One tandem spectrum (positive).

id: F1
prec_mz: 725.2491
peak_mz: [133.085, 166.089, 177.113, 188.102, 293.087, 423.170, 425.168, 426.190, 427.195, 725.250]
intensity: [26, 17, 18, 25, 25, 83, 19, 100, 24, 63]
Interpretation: Not annotated. RT = 6.8 min

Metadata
Listed for the study as a whole: Homo sapiens, Rattus norvegicus
Acquired on: maXis
Preparation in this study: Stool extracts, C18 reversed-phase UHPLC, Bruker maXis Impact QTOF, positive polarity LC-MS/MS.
Material: stool
Method: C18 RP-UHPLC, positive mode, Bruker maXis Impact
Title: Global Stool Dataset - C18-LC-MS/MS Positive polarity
Tags: Stool
Repository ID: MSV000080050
